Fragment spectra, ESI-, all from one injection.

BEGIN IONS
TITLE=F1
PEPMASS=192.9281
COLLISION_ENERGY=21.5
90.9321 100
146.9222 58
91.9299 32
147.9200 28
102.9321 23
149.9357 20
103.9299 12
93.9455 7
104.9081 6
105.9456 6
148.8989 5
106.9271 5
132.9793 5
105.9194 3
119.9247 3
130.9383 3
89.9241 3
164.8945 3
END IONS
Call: Likely inorganic or metal-containing ion. Estimated probability 0.80. It comes off at 1.2 min.

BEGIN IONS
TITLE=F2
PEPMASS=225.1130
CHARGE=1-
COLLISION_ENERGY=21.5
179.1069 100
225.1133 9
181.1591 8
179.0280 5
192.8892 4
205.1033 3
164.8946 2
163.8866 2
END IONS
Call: Ion formula probably C12H17O4-. A better scan would help confirm this. Estimated probability 0.83. It comes off at 1.2 min.
Peak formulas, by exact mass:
- 179.1069: C11H15O2- loss of CH2O2
- 225.1133: C12H17O4- precursor

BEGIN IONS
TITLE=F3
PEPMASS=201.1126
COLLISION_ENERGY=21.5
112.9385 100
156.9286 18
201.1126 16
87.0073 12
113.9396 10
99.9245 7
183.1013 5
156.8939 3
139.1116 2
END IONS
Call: Ion C10H17O4-, likely [M-H]- of C10H18O4; structure open. The spectrum may be mixed. It comes off at 1.4 min.

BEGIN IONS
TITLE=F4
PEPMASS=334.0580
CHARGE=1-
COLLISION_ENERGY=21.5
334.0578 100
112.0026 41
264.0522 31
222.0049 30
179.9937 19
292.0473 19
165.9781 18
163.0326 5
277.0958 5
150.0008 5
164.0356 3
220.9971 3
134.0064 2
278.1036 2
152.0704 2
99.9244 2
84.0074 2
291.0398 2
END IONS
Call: Ion formula probably C16H8N5O4-. This ion alone may not settle the call. Estimated probability 0.60. It comes off at 1.2 min.

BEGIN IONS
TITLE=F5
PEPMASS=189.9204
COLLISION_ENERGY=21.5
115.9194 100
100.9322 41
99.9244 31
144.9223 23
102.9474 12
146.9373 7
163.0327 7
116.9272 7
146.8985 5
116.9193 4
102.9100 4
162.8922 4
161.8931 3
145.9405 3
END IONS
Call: Likely inorganic or metal-containing ion. Estimated probability 0.80. It comes off at 1.4 min.

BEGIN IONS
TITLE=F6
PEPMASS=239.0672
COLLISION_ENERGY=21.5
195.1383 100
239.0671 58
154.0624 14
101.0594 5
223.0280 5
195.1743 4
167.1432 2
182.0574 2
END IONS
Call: Composition C10H11N2O5-; not identified further. A better scan would help confirm this. Some main peaks are unassigned, so the spectrum may be mixed. The spectrum may be mixed. It comes off at 1.4 min.

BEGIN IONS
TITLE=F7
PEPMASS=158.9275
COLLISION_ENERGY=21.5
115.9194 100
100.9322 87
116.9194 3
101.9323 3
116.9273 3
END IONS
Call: Likely inorganic or metal-containing ion. Estimated probability 0.80. The spectrum may be mixed. It comes off at 1.3 min.

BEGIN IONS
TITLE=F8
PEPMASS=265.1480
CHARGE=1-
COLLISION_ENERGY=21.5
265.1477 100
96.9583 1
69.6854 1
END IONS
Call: Composition C12H25O4S-; not identified further. A better scan would help confirm this. It comes off at 1.3 min.

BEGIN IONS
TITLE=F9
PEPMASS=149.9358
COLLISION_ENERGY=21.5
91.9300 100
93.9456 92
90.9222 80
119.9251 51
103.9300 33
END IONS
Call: Likely inorganic or metal-containing ion. Estimated probability 0.80. The spectrum may be mixed. It comes off at 1.3 min.

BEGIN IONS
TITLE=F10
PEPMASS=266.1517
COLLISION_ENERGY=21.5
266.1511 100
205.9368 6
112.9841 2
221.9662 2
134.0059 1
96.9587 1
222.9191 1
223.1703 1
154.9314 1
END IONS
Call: Ion formula probably C12H25O4S-. What was isolated is the M+1 isotope of that ion. It comes off at 1.3 min.

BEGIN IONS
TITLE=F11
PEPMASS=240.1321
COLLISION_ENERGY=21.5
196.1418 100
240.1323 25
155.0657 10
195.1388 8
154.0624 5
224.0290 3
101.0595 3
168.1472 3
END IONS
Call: Ion formula probably C13H19O4-. What was isolated is the M+1 isotope of that ion. It comes off at 1.3 min.

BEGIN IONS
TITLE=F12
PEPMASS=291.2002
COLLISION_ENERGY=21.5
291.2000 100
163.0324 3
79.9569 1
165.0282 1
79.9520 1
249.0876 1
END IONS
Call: Composition C15H31O3S-; not identified further. A better scan would help confirm this. It comes off at 1.3 min.

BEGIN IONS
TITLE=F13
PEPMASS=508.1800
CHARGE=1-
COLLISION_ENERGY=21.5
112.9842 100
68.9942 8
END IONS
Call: Ion formula probably C22H31NNaO11-. This ion alone may not settle the call. It comes off at 1.3 min.

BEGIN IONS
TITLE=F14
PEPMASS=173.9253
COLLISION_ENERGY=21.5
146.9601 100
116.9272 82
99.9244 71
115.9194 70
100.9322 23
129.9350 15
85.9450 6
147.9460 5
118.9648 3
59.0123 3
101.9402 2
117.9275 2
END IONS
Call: Likely inorganic or metal-containing ion. Estimated probability 0.80. It comes off at 1.3 min.

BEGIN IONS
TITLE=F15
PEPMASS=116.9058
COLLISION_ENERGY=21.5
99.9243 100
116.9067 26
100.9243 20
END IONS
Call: Likely inorganic or metal-containing ion. A better scan would help confirm this. Estimated probability 0.78. It comes off at 1.2 min.

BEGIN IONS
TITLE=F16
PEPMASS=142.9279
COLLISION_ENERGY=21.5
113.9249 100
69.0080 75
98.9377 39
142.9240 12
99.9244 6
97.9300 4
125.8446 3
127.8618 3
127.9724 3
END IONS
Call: Likely inorganic or metal-containing ion. A better scan would help confirm this. Estimated probability 0.78. It comes off at 1.3 min.

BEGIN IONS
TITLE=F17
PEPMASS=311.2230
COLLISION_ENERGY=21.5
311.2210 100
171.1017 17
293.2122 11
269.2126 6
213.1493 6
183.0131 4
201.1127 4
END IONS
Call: Ion C18H31O4-, likely [M-H]- of C18H32O4; structure open. Estimated probability 0.78. The spectrum may be mixed. It comes off at 1.3 min.
Peak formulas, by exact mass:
- 171.1017: C9H15O3-
- 201.1127: C10H17O4-
- 213.1493: C12H21O3- loss of C6H10O
- 269.2126: C16H29O3- loss of C2H2O
- 293.2122: C18H29O3- loss of H2O
- 311.2210: C18H31O4- precursor

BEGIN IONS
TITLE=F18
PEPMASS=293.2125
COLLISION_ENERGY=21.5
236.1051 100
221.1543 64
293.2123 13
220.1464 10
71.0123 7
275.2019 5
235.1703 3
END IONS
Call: Ion C18H29O3-, likely [M-H]- of C18H30O3; structure open. The spectrum may be mixed. It comes off at 1.3 min.

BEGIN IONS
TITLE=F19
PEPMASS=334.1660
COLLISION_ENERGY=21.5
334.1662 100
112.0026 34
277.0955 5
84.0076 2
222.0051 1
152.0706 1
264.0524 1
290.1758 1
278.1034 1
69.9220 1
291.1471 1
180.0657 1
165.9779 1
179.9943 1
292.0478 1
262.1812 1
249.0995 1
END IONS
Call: Ion formula probably C18H24NO5-. It comes off at 1.3 min.

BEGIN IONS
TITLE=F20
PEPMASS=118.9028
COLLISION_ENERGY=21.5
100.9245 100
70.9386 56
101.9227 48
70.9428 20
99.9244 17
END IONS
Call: Likely inorganic or metal-containing ion. Estimated probability 0.65. It comes off at 1.3 min.

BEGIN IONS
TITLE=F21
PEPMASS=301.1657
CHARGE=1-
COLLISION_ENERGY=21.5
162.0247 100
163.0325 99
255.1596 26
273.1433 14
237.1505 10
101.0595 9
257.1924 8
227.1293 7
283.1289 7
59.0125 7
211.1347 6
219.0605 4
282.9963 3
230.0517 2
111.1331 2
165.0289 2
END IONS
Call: Ion formula probably C15H25O6-. Some main peaks are unassigned, so the spectrum may be mixed. It comes off at 1.3 min.

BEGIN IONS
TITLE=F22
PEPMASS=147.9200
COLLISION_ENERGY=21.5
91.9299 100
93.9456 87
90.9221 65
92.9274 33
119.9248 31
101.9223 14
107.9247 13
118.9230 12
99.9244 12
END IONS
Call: Likely inorganic or metal-containing ion. Estimated probability 0.80. It comes off at 1.4 min.

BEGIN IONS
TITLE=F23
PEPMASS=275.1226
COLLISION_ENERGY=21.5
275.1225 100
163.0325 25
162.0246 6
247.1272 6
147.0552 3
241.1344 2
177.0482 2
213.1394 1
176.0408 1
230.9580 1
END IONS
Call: Ion C15H19N2OS-, likely [M-H]- of C15H20N2OS; structure open. It comes off at 1.2 min.

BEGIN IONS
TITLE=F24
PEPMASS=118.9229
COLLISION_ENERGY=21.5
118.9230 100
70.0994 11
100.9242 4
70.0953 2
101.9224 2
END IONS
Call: Likely inorganic or metal-containing ion. A better scan would help confirm this. Estimated probability 0.78. The spectrum may be mixed. It comes off at 1.3 min.

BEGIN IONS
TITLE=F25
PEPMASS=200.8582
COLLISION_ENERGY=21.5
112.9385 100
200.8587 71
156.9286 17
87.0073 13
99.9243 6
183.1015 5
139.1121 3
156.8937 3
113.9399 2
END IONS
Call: Likely inorganic or metal-containing ion. A better scan would help confirm this. Estimated probability 0.78. The spectrum may be mixed. It comes off at 1.4 min.

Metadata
Organism: Solanum lycopersicum
Mass spectrometer: Thermo Q Exactive Plus Orbitrap
Treatment: control (no waterlogging)
Method: C30 reversed phase, negative mode
Material: roots
Extract: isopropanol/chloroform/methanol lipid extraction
Strain: Moneymaker
Sample: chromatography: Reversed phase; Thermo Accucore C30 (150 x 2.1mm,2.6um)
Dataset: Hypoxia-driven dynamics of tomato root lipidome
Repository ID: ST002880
